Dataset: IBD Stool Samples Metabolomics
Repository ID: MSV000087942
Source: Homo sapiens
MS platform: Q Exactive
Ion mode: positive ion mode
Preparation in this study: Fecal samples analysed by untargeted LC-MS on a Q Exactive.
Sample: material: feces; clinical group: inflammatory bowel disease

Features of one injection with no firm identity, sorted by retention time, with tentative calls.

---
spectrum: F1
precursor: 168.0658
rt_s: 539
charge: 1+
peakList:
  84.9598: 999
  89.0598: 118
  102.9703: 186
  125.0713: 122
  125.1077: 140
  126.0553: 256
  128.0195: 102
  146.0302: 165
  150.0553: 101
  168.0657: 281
Mass differences fit H2O to 150.0553, C2H2O to 126.0553. Assigned ions: 150.0553 C8H8NO2+, 126.0553 C6H8NO2+. Likely formula C8H9NO3 ([M+H]+, ion C8H10NO3+). Much of the strong signal is not assigned to this ion.

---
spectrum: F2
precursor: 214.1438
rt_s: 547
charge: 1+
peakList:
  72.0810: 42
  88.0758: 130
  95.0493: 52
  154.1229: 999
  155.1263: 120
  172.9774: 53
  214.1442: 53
Mass differences fit C2H4O2 to 154.1229. Fragments: 154.1229 C9H16NO+, 88.0758 C4H10NO+. Likely formula C11H19NO3 ([M+H]+, ion C11H20NO3+). Confidence 0.82.

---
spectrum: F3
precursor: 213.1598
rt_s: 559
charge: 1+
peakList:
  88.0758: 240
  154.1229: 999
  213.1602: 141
Fragment formulas: 154.1229 C9H16NO+, 88.0758 C4H10NO+. Likely formula C11H20N2O2 ([M+H]+, ion C11H21N2O2+). Confidence 0.81.
Chance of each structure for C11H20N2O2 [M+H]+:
- 0.13 2-(1-morpholin-4-ylcyclopentyl)acetamide, NC(=O)CC1(N2CCOCC2)CCCC1
- 0.87 other

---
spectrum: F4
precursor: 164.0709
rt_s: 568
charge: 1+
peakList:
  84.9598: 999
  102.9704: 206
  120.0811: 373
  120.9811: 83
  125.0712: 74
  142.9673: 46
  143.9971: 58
Reads as calcium adduct ion (CaC3H14N3O2+). Confidence 0.65.

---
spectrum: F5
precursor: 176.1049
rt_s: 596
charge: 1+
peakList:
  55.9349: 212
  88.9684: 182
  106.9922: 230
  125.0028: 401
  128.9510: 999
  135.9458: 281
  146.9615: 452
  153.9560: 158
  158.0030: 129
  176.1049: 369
Ion formula probably C9H15NNaO+. Another ion of the same compound would help confirm this. Much of the strong signal is not assigned to this ion.
